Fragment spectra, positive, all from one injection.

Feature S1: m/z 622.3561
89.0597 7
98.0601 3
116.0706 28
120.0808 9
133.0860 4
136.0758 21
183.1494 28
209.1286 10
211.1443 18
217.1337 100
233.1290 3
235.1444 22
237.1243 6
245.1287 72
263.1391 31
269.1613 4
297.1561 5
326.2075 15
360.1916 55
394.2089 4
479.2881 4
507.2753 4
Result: Tentative composition C29H48N7O8+. Another ion of the same compound would help confirm this. (p = 0.59). It comes off at 4.9 min.

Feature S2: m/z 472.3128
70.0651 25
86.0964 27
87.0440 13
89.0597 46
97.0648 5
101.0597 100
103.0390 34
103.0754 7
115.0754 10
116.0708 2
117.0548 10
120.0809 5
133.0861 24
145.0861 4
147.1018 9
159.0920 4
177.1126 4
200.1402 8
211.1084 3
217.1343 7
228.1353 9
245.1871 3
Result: Tentative composition C22H42N5O6+. This scan alone may not settle the call. (p = 0.59). It comes off at 4.9 min.

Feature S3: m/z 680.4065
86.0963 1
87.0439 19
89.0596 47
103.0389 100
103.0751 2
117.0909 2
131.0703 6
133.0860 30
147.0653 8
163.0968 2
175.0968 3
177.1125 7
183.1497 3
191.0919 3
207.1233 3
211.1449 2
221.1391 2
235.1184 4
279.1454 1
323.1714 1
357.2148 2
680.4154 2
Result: Small ions: 147.0653 C6H11O4+, 131.0703 C6H11O3+, 103.0389 C4H7O3+, 89.0596 C4H9O2+, 87.0439 C4H7O2+. Commonly read as 89.0596 (polyethylene glycol unit), though other structures fit. It comes off at 4.9 min.

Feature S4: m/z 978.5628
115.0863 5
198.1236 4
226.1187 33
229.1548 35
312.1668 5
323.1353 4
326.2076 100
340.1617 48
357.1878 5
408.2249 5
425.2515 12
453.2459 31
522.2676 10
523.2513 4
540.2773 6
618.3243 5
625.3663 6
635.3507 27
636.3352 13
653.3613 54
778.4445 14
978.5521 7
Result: Ion C45H76N11O13+, likely [M+H]+ of C45H75N11O13; structure open. (p = 0.78). It comes off at 4.9 min.

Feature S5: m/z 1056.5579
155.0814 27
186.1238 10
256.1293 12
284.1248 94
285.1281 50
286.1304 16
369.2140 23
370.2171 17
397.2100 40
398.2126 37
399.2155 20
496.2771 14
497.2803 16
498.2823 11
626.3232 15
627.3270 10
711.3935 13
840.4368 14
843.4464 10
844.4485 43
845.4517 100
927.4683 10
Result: Ion C46H78N11O17+, likely [M+H]+ of C46H77N11O17; structure open. This scan alone may not settle the call. (p = 0.77). It comes off at 4.9 min.

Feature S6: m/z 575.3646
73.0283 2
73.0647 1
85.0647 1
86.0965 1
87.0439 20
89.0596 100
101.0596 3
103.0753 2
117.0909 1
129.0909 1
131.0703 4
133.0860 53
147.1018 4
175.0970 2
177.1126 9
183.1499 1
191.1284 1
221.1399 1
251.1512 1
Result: Tentatively OCCOCCOCCOCCOCCOCCCCOCCOCCOCCOCCOCCOCCO or a related isomer (C26H54O13, [M+H]+). Likely class: Organooxygen compounds. (p = 0.51). It comes off at 4.9 min.

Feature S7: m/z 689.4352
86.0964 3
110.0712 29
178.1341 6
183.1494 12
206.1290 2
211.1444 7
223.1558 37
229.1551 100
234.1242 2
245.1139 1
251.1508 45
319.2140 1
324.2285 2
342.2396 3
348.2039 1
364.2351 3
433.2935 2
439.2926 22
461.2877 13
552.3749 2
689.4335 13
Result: Assigned ions: 461.2877 C23H37N6O4+, 251.1508 C12H19N4O2+, 229.1551 C11H21N2O3+, 223.1558 C11H19N4O+, 183.1494 C10H19N2O+, 110.0712 C5H8N3+. Tentatively CC(C)CC(NC(=O)C1CCCN1C(=O)C(CC(C)C)NC(=O)C1CCCN1C(=O)C(CC(C)C)NC(=O)C(N)Cc1cnc[nH]1)C(=O)O or a related isomer (C34H56N8O7, [M+H]+). (p = 0.51). It comes off at 4.9 min.
Structure candidates for C34H56N8O7 [M+H]+, most likely first: CC(C)CC(NC(=O)C1CCCN1C(=O)C(CC(C)C)NC(=O)C1CCCN1C(=O)C(CC(C)C)NC(=O)C(N)Cc1cnc[nH]1)C(=O)O, p=0.31; CC(C)CC(N)C(=O)NC(Cc1cnc[nH]1)C(=O)NC(CC(C)C)C(=O)N1CCCC1C(=O)NC(CC(C)C)C(=O)N1CCCC1C(=O)O, p=0.04; other, p=0.65

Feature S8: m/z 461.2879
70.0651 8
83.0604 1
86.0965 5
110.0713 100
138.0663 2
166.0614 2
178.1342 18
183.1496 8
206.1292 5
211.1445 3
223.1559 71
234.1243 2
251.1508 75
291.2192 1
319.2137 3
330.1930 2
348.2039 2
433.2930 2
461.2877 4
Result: Small ions: 110.0713 C5H8N3+, 70.0651 C4H8N+. Commonly read as 110.0713 (histidine immonium), though other structures fit. Candidate ion formulas, none certain: C23H37N6O4+ (score 0.29, explains 100%). It comes off at 4.9 min.

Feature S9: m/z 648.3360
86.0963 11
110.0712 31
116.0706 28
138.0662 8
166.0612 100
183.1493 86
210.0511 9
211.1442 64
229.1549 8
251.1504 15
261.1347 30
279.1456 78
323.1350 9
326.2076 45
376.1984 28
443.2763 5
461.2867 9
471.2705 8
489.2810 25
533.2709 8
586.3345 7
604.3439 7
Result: Tentative composition C30H46N7O9+. (p = 0.56). It comes off at 4.9 min.

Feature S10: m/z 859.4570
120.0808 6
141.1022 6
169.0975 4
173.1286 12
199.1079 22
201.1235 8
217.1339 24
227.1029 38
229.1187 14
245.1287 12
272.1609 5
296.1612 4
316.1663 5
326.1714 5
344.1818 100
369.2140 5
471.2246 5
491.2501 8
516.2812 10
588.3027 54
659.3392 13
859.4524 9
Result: Ion C41H63N8O12+, likely [M+H]+ of C41H62N8O12; structure open. (p = 0.86). It comes off at 4.9 min.

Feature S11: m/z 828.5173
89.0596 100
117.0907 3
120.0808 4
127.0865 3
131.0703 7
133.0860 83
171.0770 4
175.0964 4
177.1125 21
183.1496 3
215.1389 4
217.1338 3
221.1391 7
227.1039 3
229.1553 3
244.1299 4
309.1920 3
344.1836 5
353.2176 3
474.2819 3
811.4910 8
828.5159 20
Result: Main product ions: 811.4910 C36H75O19+, 177.1125 C8H17O4+, 131.0703 C6H11O3+, 89.0596 C4H9O2+. Tentatively OCCOCCOCCOCCOCCOCCOCCOCCOCCOCCOCCOCCOCCOCCOCCOCCOCCOCCO (C36H74O19, [M+NH4]+). Likely class: Organooxygen compounds. (p = 0.65). It comes off at 4.9 min.
Structure candidates for C36H74O19 [M+NH4]+, most likely first: OCCOCCOCCOCCOCCOCCOCCOCCOCCOCCOCCOCCOCCOCCOCCOCCOCCOCCO, p=0.65; other, p=0.35

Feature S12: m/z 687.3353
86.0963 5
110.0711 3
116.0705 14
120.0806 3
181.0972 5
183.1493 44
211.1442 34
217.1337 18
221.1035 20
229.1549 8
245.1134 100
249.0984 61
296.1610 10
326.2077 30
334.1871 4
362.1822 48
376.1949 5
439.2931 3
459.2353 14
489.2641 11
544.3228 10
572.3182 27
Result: Ion C33H47N6O10+, likely [M+H]+ of C33H46N6O10; structure open. (p = 0.85). It comes off at 4.9 min.

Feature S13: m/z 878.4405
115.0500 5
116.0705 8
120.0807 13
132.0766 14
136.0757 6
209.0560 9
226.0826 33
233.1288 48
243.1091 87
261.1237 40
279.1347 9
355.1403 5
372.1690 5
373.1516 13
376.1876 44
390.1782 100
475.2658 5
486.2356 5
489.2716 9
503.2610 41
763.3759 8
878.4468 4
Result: Ion C43H60N9O11+, likely [M+H]+ of C43H59N9O11; structure open. (p = 0.82). It comes off at 4.9 min.

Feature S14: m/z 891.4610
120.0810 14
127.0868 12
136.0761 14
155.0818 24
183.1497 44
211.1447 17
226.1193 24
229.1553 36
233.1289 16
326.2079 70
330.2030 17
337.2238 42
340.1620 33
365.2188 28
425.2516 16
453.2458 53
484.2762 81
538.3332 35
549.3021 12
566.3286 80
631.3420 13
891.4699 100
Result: Small ions: 155.0818 C7H11N2O2+, 136.0761 C8H10NO+, 127.0868 C6H11N2O+, 120.0810 C8H10N+. Commonly read as 136.0761 (tyrosine immonium), 120.0810 (phenylalanine immonium), though other structures fit. It comes off at 4.9 min.

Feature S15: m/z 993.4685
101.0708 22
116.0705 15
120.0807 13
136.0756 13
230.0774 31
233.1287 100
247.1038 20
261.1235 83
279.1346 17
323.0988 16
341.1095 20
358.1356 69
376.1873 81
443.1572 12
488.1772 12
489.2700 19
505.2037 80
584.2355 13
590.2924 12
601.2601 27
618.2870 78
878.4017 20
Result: Ion C47H65N10O14+, likely [M+H]+ of C47H64N10O14; structure open. (p = 0.74). It comes off at 4.9 min.

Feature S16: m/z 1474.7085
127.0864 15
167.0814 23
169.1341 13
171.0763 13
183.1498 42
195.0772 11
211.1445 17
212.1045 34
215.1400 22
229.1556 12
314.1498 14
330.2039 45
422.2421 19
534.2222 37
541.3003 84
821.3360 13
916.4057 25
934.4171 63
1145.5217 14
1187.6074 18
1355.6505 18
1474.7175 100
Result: Small ions: 171.0763 C7H11N2O3+, 169.1341 C9H17N2O+, 167.0814 C8H11N2O2+, 127.0864 C6H11N2O+. It comes off at 5.0 min.

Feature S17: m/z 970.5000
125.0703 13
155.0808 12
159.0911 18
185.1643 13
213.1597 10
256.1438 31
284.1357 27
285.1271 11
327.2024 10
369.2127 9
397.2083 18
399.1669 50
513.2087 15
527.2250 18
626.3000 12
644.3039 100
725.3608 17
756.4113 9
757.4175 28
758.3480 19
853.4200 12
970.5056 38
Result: Main product ions: 256.1438 C15H18N3O+, 185.1643 C10H21N2O+, 159.0911 C10H11N2+, 125.0703 C6H9N2O+. Ion C45H68N11O13+, likely [M+H]+ of C45H67N11O13; structure open. (p = 0.78). It comes off at 5.0 min.

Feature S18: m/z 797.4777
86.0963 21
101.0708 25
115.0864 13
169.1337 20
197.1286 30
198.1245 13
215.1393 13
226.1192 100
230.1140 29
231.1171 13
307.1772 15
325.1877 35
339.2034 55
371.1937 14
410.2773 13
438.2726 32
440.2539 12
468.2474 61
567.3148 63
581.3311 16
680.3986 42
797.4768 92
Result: Ion C37H65N8O11+, likely [M+H]+ of C37H64N8O11; structure open. (p = 0.83). It comes off at 5.0 min.

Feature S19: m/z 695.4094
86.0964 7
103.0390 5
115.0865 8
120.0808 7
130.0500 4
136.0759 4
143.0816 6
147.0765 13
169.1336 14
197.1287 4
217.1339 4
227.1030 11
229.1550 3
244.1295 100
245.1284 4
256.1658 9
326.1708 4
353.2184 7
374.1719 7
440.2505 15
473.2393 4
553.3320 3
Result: Assigned ions: 440.2505 C20H34N5O6+, 244.1295 C10H18N3O4+, 169.1336 C9H17N2O+, 147.0765 C5H11N2O3+. Tentatively CC(C)CC(NC(=O)C(C)NC(=O)C1CCCN1C(=O)C(C)NC(=O)C(N)C(C)C)C(=O)N1CCCC1C(=O)NC(CCC(N)=O)C(=O)O or a related isomer (C32H54N8O9, [M+H]+). Likely class: Polypeptides. (p = 0.50). It comes off at 5.0 min.

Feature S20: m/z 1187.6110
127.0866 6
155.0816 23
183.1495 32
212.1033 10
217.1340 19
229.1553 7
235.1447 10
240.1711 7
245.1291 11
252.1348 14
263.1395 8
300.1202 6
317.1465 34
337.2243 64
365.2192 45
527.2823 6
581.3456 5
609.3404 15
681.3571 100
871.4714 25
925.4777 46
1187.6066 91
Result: Ion C58H83N12O15+, likely [M+H]+ of C58H82N12O15; structure open. (p = 0.81). It comes off at 5.0 min.

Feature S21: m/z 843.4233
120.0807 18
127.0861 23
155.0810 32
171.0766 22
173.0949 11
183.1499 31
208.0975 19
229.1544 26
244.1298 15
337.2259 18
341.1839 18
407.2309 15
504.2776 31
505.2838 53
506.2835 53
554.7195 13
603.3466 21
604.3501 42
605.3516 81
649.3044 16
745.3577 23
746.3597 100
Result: Ion C38H60N8NaO12+, likely [M+Na]+ of C38H60N8O12; structure open. Another ion of the same compound would help confirm this. (p = 0.87). It comes off at 5.0 min.

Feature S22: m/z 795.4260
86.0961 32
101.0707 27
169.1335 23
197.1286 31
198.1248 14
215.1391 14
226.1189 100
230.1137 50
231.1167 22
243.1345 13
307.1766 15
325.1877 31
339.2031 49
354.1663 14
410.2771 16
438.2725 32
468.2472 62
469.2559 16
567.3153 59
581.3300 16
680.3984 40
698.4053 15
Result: Tentative composition C36H59N8O12+. This scan alone may not settle the call. (p = 0.72). It comes off at 5.0 min.

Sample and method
Sample origin: Escherichia coli
Acquired on: Orbitrap ID-X
Extract: XAD resin
Medium: M20
Method: Orbitrap ID-X LC-MS/MS
Data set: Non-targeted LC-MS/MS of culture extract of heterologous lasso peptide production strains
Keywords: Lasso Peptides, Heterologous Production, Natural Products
